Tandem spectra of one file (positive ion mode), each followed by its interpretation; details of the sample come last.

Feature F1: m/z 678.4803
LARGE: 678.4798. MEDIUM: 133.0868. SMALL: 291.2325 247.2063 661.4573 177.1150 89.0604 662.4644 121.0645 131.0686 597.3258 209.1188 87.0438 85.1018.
Likely formula C35H64O11 ([M+NH4]+, ion C35H68NO11+). Eluted at 4.9 min.
Peak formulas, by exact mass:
- 678.4798 = precursor
- 661.4573 = C35H65O11+ loss of NH3
- 291.2325 = C19H31O2+
- 247.2063 = C17H27O+
- 209.1188 = C12H17O3+
- 177.1150 = C8H17O4+
- 133.0868 = C6H13O3+
- 121.0645 = C8H9O+
- 89.0604 = C4H9O2+
- 87.0438 = C4H7O2+
- 85.1018 = C6H13+
Chance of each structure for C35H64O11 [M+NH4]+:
- CCCCCCCCCc1ccc(OCCOCCOCCOCCOCCOCCOCCOCCOCCOCCO)cc1, p=27%
- CCCCCCC(C)(C)c1ccc(OCCOCCOCCOCCOCCOCCOCCOCCOCCOCCO)cc1, p=16%
- CC(C)CC(C)CC(C)c1ccc(OCCOCCOCCOCCOCCOCCOCCOCCOCCOCCO)cc1, p=4%
- something else, p=53%

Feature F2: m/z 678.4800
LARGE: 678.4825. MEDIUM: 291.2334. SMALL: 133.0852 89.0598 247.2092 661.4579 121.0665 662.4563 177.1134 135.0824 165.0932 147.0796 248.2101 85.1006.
Ion formula probably C35H68NO11+. Eluted at 4.9 min.
Peak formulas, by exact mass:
- 678.4825 = precursor
- 662.4563 = C34H64NO11+ loss of CH4
- 661.4579 = C35H65O11+ loss of NH3
- 291.2334 = C19H31O2+
- 247.2092 = C17H27O+
- 177.1134 = C8H17O4+
- 165.0932 = C10H13O2+
- 135.0824 = C9H11O+
- 121.0665 = C8H9O+
- 89.0598 = C4H9O2+
- 85.1006 = C6H13+

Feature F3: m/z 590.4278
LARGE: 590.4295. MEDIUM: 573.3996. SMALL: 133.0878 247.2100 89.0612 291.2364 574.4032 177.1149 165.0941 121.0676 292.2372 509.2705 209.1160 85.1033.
[M+NH4]+ of C31H56O9; a weak lead is CCCCCCCCCc1ccc(OCCOCCOCCOCCOCCOCCOCCOCCO)cc1 or something close to it. Eluted at 4.9 min.
Peak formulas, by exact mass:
- 590.4295 = precursor
- 573.3996 = C31H57O9+ loss of NH3
- 291.2364 = C19H31O2+
- 247.2100 = C17H27O+
- 165.0941 = C10H13O2+
- 121.0676 = C8H9O+
- 85.1033 = C6H13+
Chance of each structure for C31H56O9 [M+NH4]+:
- CCCCCCC(C)(C)c1ccc(OCCOCCOCCOCCOCCOCCOCCOCCO)cc1, p=19%
- CCCCCCCCCc1ccc(OCCOCCOCCOCCOCCOCCOCCOCCO)cc1, p=18%
- something else, p=63%

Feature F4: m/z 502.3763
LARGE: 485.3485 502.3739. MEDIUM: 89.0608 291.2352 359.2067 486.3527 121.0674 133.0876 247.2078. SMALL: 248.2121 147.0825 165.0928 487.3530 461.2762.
Likely formula C27H48O7 ([M+NH4]+, ion C27H52NO7+). Eluted at 5.0 min.
Peak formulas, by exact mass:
- 502.3739 = precursor
- 485.3485 = C27H49O7+ loss of NH3
- 359.2067 = C18H31O7+ loss of C9H21N
- 247.2078 = C17H27O+
- 165.0928 = C10H13O2+
- 147.0825 = C10H11O+
- 121.0674 = C8H9O+
Chance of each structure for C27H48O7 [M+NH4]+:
- CCCCCCC(C)(C)c1ccc(OCCOCCOCCOCCOCCOCCO)cc1, p=50%
- something else, p=50%

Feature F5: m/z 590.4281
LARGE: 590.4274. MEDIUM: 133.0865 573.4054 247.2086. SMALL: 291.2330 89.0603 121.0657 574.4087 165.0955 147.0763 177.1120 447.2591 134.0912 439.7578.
Likely formula C31H56O9 ([M+NH4]+, ion C31H60NO9+). Eluted at 5.0 min.
Peak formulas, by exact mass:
- 590.4274 = precursor
- 573.4054 = C31H57O9+ loss of NH3
- 447.2591 = C22H39O9+ loss of C9H21N
- 291.2330 = C19H31O2+
- 247.2086 = C17H27O+
- 121.0657 = C8H9O+
Chance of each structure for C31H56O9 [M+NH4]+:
- CCCCCCC(C)(C)c1ccc(OCCOCCOCCOCCOCCOCCOCCOCCO)cc1, p=19%
- CCCCCCCCCc1ccc(OCCOCCOCCOCCOCCOCCOCCOCCO)cc1, p=18%
- something else, p=63%

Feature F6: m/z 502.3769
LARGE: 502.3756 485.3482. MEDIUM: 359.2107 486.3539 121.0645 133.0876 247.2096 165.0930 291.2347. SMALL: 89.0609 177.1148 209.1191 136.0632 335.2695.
Likely formula C27H48O7 ([M+NH4]+, ion C27H52NO7+). Eluted at 5.0 min.
Peak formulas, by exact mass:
- 502.3756 = precursor
- 485.3482 = C27H49O7+ loss of NH3
- 359.2107 = C18H31O7+ loss of C9H21N
- 247.2096 = C17H27O+
- 209.1191 = C12H17O3+
- 165.0930 = C10H13O2+
- 121.0645 = C8H9O+
Chance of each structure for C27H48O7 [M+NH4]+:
- CCCCCCC(C)(C)c1ccc(OCCOCCOCCOCCOCCOCCO)cc1, p=50%
- something else, p=50%

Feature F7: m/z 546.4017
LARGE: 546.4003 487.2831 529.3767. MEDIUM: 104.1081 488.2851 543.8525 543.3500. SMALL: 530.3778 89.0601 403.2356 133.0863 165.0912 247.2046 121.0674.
The ion is C29H56NO8+. This scan alone may not settle the call. Eluted at 5.0 min.
Peak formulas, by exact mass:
- 546.4003 = precursor
- 529.3767 = C29H53O8+ loss of NH3
- 403.2356 = C20H35O8+ loss of C9H21N
- 165.0912 = C10H13O2+
- 121.0674 = C8H9O+

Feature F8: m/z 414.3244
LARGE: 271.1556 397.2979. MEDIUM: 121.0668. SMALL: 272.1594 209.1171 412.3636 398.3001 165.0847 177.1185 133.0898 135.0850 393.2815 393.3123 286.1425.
Ion formula probably C23H44NO5+. This scan alone may not settle the call. Eluted at 5.0 min.
Peak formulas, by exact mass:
- 397.2979 = C23H41O5+ loss of NH3
- 271.1556 = C14H23O5+ loss of C9H21N
- 209.1171 = C12H17O3+
- 121.0668 = C8H9O+

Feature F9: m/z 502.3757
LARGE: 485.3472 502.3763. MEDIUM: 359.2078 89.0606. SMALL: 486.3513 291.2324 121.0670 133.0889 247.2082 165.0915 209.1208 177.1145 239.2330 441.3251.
Likely formula C27H48O7 ([M+NH4]+, ion C27H52NO7+). This scan alone may not settle the call. Eluted at 5.0 min.
Peak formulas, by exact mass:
- 502.3763 = precursor
- 485.3472 = C27H49O7+ loss of NH3
- 441.3251 = C25H45O6+ loss of C2H7NO
- 359.2078 = C18H31O7+ loss of C9H21N
- 247.2082 = C17H27O+
- 209.1208 = C12H17O3+
- 165.0915 = C10H13O2+
- 121.0670 = C8H9O+
Chance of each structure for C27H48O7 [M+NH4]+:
- CCCCCCC(C)(C)c1ccc(OCCOCCOCCOCCOCCOCCO)cc1, p=11%
- CCCCCCCCCc1ccc(OCCOCCOCCOCCOCCOCCO)cc1, p=10%
- something else, p=79%

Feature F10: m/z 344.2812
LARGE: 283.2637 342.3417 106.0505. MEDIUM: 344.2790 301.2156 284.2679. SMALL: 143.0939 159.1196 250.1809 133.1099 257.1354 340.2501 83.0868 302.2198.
Ion formula probably C19H38NO4+. This scan alone may not settle the call. Eluted at 5.1 min.
Peak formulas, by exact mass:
- 344.2790 = precursor
- 283.2637 = C18H35O2+ loss of CH3NO2
- 159.1196 = C12H15+ loss of C7H23NO4
- 106.0505 = C3H8NO3+
- 83.0868 = C6H11+

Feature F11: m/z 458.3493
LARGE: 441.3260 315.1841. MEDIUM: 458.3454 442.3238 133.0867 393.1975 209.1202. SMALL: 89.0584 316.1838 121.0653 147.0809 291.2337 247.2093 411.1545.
The ion is C25H48NO6+. This scan alone may not settle the call. Eluted at 5.1 min.
Peak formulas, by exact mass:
- 442.3238 = C24H44NO6+ loss of CH4
- 441.3260 = C25H45O6+ loss of NH3
- 315.1841 = C16H27O6+ loss of C9H21N
- 247.2093 = C17H27O+
- 209.1202 = C12H17O3+
- 147.0809 = C10H11O+
- 121.0653 = C8H9O+

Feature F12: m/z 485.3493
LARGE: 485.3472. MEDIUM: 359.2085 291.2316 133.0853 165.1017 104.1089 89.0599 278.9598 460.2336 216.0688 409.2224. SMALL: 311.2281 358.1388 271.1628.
Ion formula probably C27H49O7+. Another ion of the same compound would help confirm this. Much of the strong signal is not assigned to this ion. Eluted at 5.1 min.

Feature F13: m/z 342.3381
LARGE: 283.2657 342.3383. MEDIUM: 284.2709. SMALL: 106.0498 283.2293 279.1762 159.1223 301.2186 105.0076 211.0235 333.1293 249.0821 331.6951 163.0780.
Ion formula probably C21H44NO2+. This scan alone may not settle the call. Eluted at 5.2 min.
Peak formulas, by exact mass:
- 342.3383 = precursor
- 283.2657 = C18H35O2+ loss of C3H9N

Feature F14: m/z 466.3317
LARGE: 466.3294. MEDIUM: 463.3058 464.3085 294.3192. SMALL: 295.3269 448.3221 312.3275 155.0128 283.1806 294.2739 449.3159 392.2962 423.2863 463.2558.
The ion is C23H49NO6P+. Eluted at 5.2 min.

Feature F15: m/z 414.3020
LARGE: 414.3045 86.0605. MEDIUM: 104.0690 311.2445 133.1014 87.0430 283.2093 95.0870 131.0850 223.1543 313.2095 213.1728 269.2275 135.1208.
Ion formula probably C26H40NO3+. Eluted at 5.2 min.

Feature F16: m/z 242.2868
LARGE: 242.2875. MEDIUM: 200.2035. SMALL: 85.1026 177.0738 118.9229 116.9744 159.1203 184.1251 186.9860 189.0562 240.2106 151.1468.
Ion formula probably C16H36N+. This scan alone may not settle the call. Eluted at 5.3 min.

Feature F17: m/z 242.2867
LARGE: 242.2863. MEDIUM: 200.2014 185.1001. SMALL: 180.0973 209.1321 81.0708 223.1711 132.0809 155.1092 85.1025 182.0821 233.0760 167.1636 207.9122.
Ion formula probably C16H36N+. This scan alone may not settle the call. Eluted at 5.3 min.

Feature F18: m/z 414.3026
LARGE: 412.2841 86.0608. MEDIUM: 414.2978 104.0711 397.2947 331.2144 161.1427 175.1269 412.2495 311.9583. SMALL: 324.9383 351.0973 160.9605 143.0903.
Ion formula probably C26H40NO3+. Eluted at 5.3 min.

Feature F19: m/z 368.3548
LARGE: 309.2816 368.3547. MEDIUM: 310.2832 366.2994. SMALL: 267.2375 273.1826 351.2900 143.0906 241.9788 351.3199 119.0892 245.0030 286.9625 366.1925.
Ion formula probably C23H46NO2+. Eluted at 5.3 min.
Peak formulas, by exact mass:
- 368.3547 = precursor
- 309.2816 = C20H37O2+ loss of C3H9N

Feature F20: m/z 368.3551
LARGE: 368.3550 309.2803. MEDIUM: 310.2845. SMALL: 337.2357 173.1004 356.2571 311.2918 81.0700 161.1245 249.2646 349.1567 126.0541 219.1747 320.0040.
Ion formula probably C23H46NO2+. Eluted at 5.3 min.
Peak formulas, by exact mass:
- 368.3550 = precursor
- 309.2803 = C20H37O2+ loss of C3H9N
- 81.0700 = C6H9+

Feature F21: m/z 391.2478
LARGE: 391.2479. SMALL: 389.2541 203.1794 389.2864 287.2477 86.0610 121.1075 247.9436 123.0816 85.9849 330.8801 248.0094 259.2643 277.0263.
Fragments with one fitting formula: 86.0610 C4H8NO+. Eluted at 5.3 min.

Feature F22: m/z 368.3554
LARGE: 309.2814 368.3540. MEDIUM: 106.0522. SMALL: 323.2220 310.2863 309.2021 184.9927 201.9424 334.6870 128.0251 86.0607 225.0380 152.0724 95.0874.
The ion is C23H46NO2+. This scan alone may not settle the call. Eluted at 5.3 min.
Peak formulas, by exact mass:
- 368.3540 = precursor
- 309.2814 = C20H37O2+ loss of C3H9N
- 95.0874 = C7H11+
- 86.0607 = C4H8NO+

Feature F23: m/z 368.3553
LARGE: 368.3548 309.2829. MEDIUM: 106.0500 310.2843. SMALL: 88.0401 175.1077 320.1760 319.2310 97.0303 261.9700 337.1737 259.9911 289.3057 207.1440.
Ion formula probably C23H46NO2+. Eluted at 5.4 min.
Peak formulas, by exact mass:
- 368.3548 = precursor
- 309.2829 = C20H37O2+ loss of C3H9N
- 97.0303 = C5H5O2+
- 88.0401 = C3H6NO2+

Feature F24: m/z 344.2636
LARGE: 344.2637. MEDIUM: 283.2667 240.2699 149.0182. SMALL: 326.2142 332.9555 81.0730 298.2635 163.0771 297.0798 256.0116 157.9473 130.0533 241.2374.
No annotation. Eluted at 5.4 min.

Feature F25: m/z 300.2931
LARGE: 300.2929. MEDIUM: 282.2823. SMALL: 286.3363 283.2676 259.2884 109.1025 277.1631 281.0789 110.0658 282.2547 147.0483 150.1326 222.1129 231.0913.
Ion formula probably C18H38NO2+. Eluted at 5.5 min.

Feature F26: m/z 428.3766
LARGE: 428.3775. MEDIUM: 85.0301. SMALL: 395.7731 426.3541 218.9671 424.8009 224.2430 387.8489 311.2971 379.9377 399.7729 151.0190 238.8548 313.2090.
Ion formula probably C25H50NO4+. Eluted at 5.5 min.

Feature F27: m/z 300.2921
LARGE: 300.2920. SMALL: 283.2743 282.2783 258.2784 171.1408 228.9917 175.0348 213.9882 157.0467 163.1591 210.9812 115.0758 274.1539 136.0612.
Ion formula probably C18H38NO2+. Eluted at 5.5 min.

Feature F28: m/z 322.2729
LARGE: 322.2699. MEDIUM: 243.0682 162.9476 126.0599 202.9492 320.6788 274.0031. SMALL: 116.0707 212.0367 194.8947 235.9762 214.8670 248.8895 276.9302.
Fragments with one fitting formula: 116.0707 C5H10NO2+. Eluted at 5.5 min.

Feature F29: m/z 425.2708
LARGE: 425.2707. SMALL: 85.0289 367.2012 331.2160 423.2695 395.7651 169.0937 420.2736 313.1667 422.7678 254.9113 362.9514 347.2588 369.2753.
Ion formula probably C20H42O7P+. This scan alone may not settle the call. Eluted at 5.6 min.

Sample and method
Mass spectrometer: maXis
Preparation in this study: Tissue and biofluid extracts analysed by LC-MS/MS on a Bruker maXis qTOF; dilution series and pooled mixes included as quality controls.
Run type: pooled QC
Data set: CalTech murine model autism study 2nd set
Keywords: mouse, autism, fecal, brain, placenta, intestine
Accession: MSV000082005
